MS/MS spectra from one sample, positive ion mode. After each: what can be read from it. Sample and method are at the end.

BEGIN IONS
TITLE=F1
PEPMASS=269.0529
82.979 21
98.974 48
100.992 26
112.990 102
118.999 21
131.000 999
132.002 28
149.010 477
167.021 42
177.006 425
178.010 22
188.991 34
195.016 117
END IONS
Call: Reads as metal adduct ion. RT = 0.1 min

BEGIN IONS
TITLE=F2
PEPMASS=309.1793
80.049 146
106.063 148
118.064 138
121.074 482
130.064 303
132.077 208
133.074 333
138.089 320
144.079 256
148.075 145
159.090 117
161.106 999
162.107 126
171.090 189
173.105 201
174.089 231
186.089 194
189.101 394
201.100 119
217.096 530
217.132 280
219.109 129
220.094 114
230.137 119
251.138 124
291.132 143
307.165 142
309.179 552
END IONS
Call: Small ions: 161.106 C10H13N2+, 159.090 C10H11N2+, 144.079 C10H10N+, 138.089 C8H12NO+, 133.074 C8H9N2+, 121.074 C7H9N2+, 118.064 C8H8N+, 80.049 C5H6N+. RT = 0.5 min

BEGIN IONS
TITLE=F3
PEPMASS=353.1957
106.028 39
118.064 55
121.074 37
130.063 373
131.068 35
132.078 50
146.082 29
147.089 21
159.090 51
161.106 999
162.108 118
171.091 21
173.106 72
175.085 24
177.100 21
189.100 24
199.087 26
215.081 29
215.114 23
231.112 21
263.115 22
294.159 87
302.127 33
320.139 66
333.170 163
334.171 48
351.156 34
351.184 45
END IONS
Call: Small ions: 161.106 C10H13N2+, 159.090 C10H11N2+, 118.064 C8H8N+. RT = 0.5 min

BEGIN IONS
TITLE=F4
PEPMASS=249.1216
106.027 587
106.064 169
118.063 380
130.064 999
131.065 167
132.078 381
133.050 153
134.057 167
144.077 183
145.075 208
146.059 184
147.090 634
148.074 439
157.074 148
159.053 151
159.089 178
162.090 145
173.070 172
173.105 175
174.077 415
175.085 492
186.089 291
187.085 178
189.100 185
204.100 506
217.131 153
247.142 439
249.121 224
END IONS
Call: Tentative composition C13H17N2O3+. RT = 0.5 min.
Annotated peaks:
- 106.027 C6H4NO+ (C7H13NO2 lost)
- 106.064 C7H8N+ (C6H9NO3 lost)
- 118.063 C8H8N+ (C5H9NO3 lost)
- 133.050 C8H7NO+•
- 145.075 C9H9N2+ (C4H8O3 lost)
- 146.059 C9H8NO+ (C4H9NO2 lost)
- 147.090 C9H11N2+ (C4H6O3 lost)
- 148.074 C9H10NO+ (C4H7NO2 lost)
- 157.074 C10H9N2+ (C3H8O3 lost)
- 159.053 C9H7N2O+ (C4H10O2 lost)
- 159.089 C10H11N2+ (C3H6O3 lost)
- 162.090 C10H12NO+ (C3H5NO2 lost)
- 173.105 C11H13N2+ (C2H4O3 lost)
- 174.077 C10H10N2O+•
- 175.085 C10H11N2O+ (C3H6O2 lost)
- 186.089 C12H12NO+ (CH5NO2 lost)
- 187.085 C11H11N2O+ (C2H6O2 lost)
- 189.100 C11H13N2O+ (C2H4O2 lost)
- 204.100 C12H14NO2+ (CH3NO lost)
- 249.121 C13H17N2O3+ (precursor)

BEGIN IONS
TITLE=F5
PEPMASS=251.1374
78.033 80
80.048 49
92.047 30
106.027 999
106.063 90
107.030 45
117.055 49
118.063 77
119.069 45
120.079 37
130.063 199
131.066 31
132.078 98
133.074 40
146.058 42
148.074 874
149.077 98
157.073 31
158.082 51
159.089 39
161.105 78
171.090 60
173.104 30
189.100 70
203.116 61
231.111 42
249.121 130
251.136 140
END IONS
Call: Tentative composition C13H19N2O3+. RT = 0.4 min.
Annotated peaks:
- 78.033 C5H4N+ (C8H15NO3 lost)
- 80.048 C5H6N+ (C8H13NO3 lost)
- 106.027 C6H4NO+ (C7H15NO2 lost)
- 106.063 C7H8N+ (C6H11NO3 lost)
- 118.063 C8H8N+ (C5H11NO3 lost)
- 119.069 C5H11O3+ (C8H8N2 lost)
- 132.078 C9H10N+ (C4H9NO3 lost)
- 146.058 C9H8NO+ (C4H11NO2 lost)
- 148.074 C9H10NO+ (C4H9NO2 lost)
- 161.105 C10H13N2+ (C3H6O3 lost)
- 171.090 C11H11N2+ (C2H8O3 lost)
- 189.100 C11H13N2O+ (C2H6O2 lost)
- 203.116 C12H15N2O+ (CH4O2 lost)
- 251.136 C13H19N2O3+ (precursor)

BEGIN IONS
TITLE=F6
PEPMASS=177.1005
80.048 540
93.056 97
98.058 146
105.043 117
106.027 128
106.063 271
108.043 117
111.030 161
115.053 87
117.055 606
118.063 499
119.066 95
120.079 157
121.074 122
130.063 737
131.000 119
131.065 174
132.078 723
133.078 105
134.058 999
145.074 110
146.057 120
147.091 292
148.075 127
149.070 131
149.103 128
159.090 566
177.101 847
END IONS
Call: Tentatively N-Formylnornicotine, O=CN1CCCC1c1cccnc1 or a related isomer (C10H12N2O, [M+H]+). Likely class: Pyridines and derivatives. RT = 0.4 min.
Annotated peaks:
- 80.048 C5H6N+ (C5H7NO lost)
- 98.058 C5H8NO+ (C5H5N lost)
- 105.043 C6H5N2+ (C4H8O lost)
- 106.027 C6H4NO+ (C4H9N lost)
- 106.063 C7H8N+ (C3H5NO lost)
- 108.043 C6H6NO+ (C4H7N lost)
- 115.053 C9H7+ (CH6N2O lost)
- 117.055 C8H7N+•
- 118.063 C8H8N+ (C2H5NO lost)
- 120.079 C8H10N+ (C2H3NO lost)
- 121.074 C7H9N2+ (C3H4O lost)
- 134.058 C8H8NO+ (C2H5N lost)
- 145.074 C9H9N2+ (CH4O lost)
- 147.091 C9H11N2+ (CH2O lost)
- 149.070 C8H9N2O+ (C2H4 lost)
- 159.090 C10H11N2+ (H2O lost)
- 177.101 C10H13N2O+ (precursor)
Possible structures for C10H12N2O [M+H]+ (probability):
- N-Formylnornicotine, O=CN1CCCC1c1cccnc1: 0.18
- other: 0.82

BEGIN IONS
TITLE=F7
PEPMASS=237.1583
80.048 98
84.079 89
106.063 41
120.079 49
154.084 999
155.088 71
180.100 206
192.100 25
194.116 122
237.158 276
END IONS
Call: Small ions: 154.084 C8H12NO2+, 84.079 C5H10N+, 80.048 C5H6N+. RT = 0.2 min

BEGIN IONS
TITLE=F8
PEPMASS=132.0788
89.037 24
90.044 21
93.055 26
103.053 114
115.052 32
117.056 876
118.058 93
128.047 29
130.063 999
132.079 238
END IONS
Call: Composition C9H10N+; not identified further. RT = 0.3 min

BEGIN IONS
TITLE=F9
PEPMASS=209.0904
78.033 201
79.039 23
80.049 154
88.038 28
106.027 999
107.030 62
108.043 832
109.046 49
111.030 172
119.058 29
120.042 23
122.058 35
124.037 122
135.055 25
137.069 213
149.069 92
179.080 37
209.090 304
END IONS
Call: Likely 3-[methyl(pyridine-3-carbonyl)amino]propanoic acid, CN(CCC(=O)O)C(=O)c1cccnc1 (C10H12N2O3, [M+H]+). RT = 0.4 min.
Annotated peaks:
- 78.033 C5H4N+ (piece *c1cccnc1)
- 80.049 C5H6N+ (piece *c1cccnc1)
- 106.027 C6H4NO+ (piece *C(=O)c1cccnc1)
- 108.043 C6H6NO+ (piece *C(=O)c1cccnc1)
- 111.030 C5H5NO2+•
- 124.037 C6H6NO2+ (C4H7NO lost)
- 137.069 C7H9N2O+ (piece *N(C)C(=O)c1cccnc1)
- 149.069 C8H9N2O+ (piece *CN(C)C(=O)c1cccnc1)
- 209.090 C10H13N2O3+ (precursor)
Possible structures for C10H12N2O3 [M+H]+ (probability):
- 3-[methyl(pyridine-3-carbonyl)amino]propanoic acid, CN(CCC(=O)O)C(=O)c1cccnc1: 0.74
- other: 0.26

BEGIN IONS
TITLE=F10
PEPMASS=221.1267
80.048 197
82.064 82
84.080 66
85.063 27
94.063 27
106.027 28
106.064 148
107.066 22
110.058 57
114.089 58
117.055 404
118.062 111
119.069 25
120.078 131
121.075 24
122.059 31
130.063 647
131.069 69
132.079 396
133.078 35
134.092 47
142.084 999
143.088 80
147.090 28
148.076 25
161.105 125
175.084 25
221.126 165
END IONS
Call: Likely 2-methoxy-1-(2-pyridin-3-ylpyrrolidin-1-yl)ethanone, COCC(=O)N1CCCC1c1cccnc1 (C12H16N2O2, [M+H]+). RT = 0.5 min.
Annotated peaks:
- 80.048 C5H6N+ (piece *c1cccnc1)
- 82.064 C5H8N+ (C7H9NO2 lost)
- 84.080 C5H10N+ (C7H7NO2 lost)
- 106.064 C7H8N+ (C5H9NO2 lost)
- 114.089 C6H12NO+ (C6H5NO lost)
- 117.055 C8H7N+•
- 132.079 C9H10N+ (C3H7NO2 lost)
- 142.084 C7H12NO2+ (piece *C1CCCN1C(=O)COC)
- 161.105 C10H13N2+ (C2H4O2 lost)
- 221.126 C12H17N2O2+ (precursor)
Possible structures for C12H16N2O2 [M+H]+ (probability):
- 2-methoxy-1-(2-pyridin-3-ylpyrrolidin-1-yl)ethanone, COCC(=O)N1CCCC1c1cccnc1: 0.72
- other: 0.28

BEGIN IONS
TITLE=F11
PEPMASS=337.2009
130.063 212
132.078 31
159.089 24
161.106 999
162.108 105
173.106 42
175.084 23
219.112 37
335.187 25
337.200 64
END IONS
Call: Small ions: 161.106 C10H13N2+. RT = 0.4 min

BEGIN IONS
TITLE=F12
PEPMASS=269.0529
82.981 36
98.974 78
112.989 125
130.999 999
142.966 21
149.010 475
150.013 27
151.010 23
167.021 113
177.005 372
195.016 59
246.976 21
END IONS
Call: Reads as metal adduct ion. RT = 0.1 min

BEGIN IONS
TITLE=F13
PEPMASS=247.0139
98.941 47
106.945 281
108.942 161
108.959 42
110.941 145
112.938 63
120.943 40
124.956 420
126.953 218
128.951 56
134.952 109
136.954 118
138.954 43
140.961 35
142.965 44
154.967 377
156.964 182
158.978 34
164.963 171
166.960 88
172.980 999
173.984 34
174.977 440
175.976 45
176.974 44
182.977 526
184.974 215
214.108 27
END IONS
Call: Reads as inorganic or metal-containing ion. RT = 0.2 min

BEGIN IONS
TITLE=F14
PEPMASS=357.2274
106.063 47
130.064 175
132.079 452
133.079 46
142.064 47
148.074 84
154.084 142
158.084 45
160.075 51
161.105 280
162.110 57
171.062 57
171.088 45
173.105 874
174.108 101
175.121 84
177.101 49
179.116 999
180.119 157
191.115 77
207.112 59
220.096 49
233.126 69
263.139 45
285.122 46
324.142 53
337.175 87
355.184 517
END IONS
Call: The ion at 179.116 would be the monomer if this is a proton-bound dimer. Small ions: 173.105 C11H13N2+, 148.074 C9H10NO+, 132.079 C9H10N+. RT = 0.3 min

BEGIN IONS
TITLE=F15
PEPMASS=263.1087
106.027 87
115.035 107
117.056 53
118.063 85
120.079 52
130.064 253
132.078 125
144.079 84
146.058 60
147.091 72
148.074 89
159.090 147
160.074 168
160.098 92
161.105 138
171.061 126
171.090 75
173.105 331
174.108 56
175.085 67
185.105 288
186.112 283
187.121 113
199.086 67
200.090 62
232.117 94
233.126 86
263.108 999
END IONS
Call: No confident match or formula. RT = 0.3 min

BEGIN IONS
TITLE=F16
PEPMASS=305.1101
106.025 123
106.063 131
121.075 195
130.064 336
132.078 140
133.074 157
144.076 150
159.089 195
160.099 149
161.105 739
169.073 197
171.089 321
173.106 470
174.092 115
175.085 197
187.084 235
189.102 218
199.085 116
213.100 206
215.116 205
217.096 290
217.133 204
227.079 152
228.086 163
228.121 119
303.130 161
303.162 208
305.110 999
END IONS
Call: Tentative composition C15H17N2O5+. RT = 0.5 min.
Annotated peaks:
- 106.063 C7H8N+ (C8H9NO5 lost)
- 121.075 C7H9N2+ (C8H8O5 lost)
- 132.078 C9H10N+ (C6H7NO5 lost)
- 133.074 C8H9N2+ (C7H8O5 lost)
- 159.089 C10H11N2+ (C5H6O5 lost)
- 161.105 C10H13N2+ (C5H4O5 lost)
- 171.089 C11H11N2+ (C4H6O5 lost)
- 173.106 C11H13N2+ (C4H4O5 lost)
- 175.085 C10H11N2O+ (C5H6O4 lost)
- 187.084 C11H11N2O+ (C4H6O4 lost)
- 199.085 C12H11N2O+ (C3H6O4 lost)
- 213.100 C13H13N2O+ (C2H4O4 lost)
- 215.116 C13H15N2O+ (C2H2O4 lost)
- 227.079 C13H11N2O2+ (C2H6O3 lost)
- 228.086 C13H12N2O2+•
- 305.110 C15H17N2O5+ (precursor)

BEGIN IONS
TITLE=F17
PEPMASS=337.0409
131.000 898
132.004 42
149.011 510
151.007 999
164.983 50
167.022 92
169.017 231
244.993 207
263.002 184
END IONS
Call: Reads as metal adduct ion. RT = 0.1 min

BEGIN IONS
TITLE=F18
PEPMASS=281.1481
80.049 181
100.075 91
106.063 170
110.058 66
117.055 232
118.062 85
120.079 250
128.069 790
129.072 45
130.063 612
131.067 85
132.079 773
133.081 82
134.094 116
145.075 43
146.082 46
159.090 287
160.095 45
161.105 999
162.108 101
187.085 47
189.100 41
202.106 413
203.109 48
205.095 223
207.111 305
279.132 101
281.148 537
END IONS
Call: Small ions: 161.105 C10H13N2+, 159.090 C10H11N2+, 132.079 C9H10N+, 128.069 C6H10NO2+, 120.079 C8H10N+, 110.058 C6H8NO+, 106.063 C7H8N+, 100.075 C5H10NO+, 80.049 C5H6N+. RT = 0.4 min

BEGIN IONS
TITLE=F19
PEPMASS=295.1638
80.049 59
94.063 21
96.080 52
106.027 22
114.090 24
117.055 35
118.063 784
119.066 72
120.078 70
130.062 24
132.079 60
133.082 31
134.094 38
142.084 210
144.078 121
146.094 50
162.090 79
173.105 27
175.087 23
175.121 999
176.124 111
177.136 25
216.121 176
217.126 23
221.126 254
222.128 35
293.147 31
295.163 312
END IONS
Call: Small ions: 132.079 C9H10N+, 118.063 C8H8N+, 96.080 C6H10N+, 80.049 C5H6N+. RT = 0.4 min

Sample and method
Species: Mus musculus
MS platform: maXis
Study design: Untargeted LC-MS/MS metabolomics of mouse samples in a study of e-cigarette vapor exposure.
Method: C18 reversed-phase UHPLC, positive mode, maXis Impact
Extract: methanol
Project: SEED - - E-cig
Keywords: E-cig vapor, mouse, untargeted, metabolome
